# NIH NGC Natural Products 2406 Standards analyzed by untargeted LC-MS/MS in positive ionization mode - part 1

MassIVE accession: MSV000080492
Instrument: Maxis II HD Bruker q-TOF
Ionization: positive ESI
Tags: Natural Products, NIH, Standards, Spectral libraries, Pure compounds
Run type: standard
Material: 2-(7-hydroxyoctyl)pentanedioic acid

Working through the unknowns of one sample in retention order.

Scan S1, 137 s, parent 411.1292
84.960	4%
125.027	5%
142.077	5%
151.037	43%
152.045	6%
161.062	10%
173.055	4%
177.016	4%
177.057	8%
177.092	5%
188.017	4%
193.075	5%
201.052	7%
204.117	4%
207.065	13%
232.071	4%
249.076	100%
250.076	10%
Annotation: [M+H]+ of C19H22O10; probably aloenin, COc1cc(-c2c(C)cc(O)cc2OC2OC(CO)C(O)C(O)C2O)oc(=O)c1 or a near isomer. Likely class: Organooxygen compounds.
Assigned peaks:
- 151.037 C8H7O3+
- 177.092 C11H13O2+
- 207.065 C11H11O4+
- 249.076 C13H13O5+ (C6H10O5 lost)
Candidates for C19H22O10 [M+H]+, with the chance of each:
- aloenin, COc1cc(-c2c(C)cc(O)cc2OC2OC(CO)C(O)C(O)C2O)oc(=O)c1 44%
- none of these 56%

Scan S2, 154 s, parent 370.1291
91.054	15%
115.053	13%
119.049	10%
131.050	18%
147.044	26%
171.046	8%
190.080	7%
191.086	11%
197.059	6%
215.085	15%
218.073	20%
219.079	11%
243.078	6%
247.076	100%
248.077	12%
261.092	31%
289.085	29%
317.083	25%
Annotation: [M+NH4]+ of C20H16O6; best candidate, uncertain: OC1C=CC(O)C23OC12C(O)C=CC31Oc2cccc3cccc(c23)O1.
Assigned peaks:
- 91.054 C7H7+
- 115.053 C9H7+
- 119.049 C8H7O+
- 131.050 C9H7O+
- 147.044 C9H7O2+
- 171.046 C11H7O2+ (C9H13NO4 lost)
- 191.086 C15H11+ (C5H9NO6 lost)
- 197.059 C13H9O2+ (C7H11NO4 lost)
- 215.085 C17H11+ (C3H9NO6 lost)
- 219.079 C16H11O+ (C4H9NO5 lost)
- 243.078 C18H11O+ (C2H9NO5 lost)
- 247.076 C17H11O2+ (C3H9NO4 lost)
- 261.092 C18H13O2+ (C2H7NO4 lost)
- 289.085 C19H13O3+ (CH7NO3 lost)
- 317.083 C20H13O4+ (2 H2O + NH3 lost)
Candidates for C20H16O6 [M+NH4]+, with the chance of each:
- OC1C=CC(O)C23OC12C(O)C=CC31Oc2cccc3cccc(c23)O1 61%
- O=C1CCC(O)C23C=CC(O)C4(Oc5cccc6cccc(c56)O4)C12O3 4%
- none of these 35%

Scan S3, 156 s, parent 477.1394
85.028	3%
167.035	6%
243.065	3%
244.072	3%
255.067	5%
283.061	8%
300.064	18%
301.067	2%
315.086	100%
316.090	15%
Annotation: [M+H]+ of C23H24O11; probably cirsimarin, COc1cc2oc(-c3ccc(OC4OC(CO)C(O)C(O)C4O)cc3)cc(=O)c2c(O)c1OC or a near isomer. Likely class: Flavonoids.
Assigned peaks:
- 167.035 C8H7O4+
- 255.067 C15H11O4+
- 283.061 C16H11O5+ (C7H14O6 lost)
- 315.086 C17H15O6+ (C6H10O5 lost)

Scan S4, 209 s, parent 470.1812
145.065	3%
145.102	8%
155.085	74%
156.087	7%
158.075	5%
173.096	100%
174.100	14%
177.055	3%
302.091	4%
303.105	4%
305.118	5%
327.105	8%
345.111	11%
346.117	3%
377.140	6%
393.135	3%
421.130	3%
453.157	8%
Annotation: [M+NH4]+ of C25H24O8; probably COC(=O)C1(Cc2ccc3c(c2)C=CC(C)(C)O3)OC(=O)C(OC)=C1c1ccc(O)c(O)c1 or a near isomer. Likely class: Benzopyrans.
Assigned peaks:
- 145.102 C11H13+
- 155.085 C12H11+
- 173.096 C12H13O+
- 305.118 C20H17O3+ (C5H11NO5 lost)
- 345.111 C22H17O4+ (C3H11NO4 lost)
- 377.140 C23H21O5+ (C2H7NO3 lost)
- 453.157 C25H25O8+ (NH3 lost)
Candidates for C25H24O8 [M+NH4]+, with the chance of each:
- COC(=O)C1(Cc2ccc3c(c2)C=CC(C)(C)O3)OC(=O)C(OC)=C1c1ccc(O)c(O)c1 44%
- none of these 56%

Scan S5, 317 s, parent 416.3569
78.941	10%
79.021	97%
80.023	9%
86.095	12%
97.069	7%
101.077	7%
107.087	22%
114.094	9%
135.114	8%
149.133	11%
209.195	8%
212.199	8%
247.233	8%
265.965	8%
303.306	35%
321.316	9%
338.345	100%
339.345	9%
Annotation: Best ion formula, uncertain: C27H46NO2+. This scan alone may not settle the call.

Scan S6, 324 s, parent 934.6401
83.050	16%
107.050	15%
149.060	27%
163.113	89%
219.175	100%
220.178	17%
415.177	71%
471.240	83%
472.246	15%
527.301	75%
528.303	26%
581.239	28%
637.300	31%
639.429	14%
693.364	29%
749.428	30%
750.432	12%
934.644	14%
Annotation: Likely CC(C)(C)c1cc(CCC(=O)OCC(CO)(COC(=O)CCc2cc(C(C)(C)C)c(O)c(C(C)(C)C)c2)COC(=O)CCc2cc(C(C)(C)C)c(O)c(C(C)(C)C)c2)cc(C(C)(C)C)c1O (C56H84O10, [M+NH4]+).
Assigned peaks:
- 83.050 C5H7O+
- 107.050 C7H7O+ hydroxybenzyl
- 149.060 C9H9O2+
- 163.113 C11H15O+
- 219.175 C15H23O+ (*Cc1cc(C(C)(C)C)c(O)c(C(C)(C)C)c1)
- 415.177 C23H27O7+
- 471.240 C27H35O7+
- 527.301 C31H43O7+
- 581.239 C32H37O10+
- 637.300 C36H45O10+
- 639.429 C39H59O7+
- 693.364 C40H53O10+
- 749.428 C44H61O10+ (C12H27N lost)
- 934.644 C56H88NO10+ precursor
Candidates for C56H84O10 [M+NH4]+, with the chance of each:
- CC(C)(C)c1cc(CCC(=O)OCC(CO)(COC(=O)CCc2cc(C(C)(C)C)c(O)c(C(C)(C)C)c2)COC(=O)CCc2cc(C(C)(C)C)c(O)c(C(C)(C)C)c2)cc(C(C)(C)C)c1O 74%
- none of these 26%
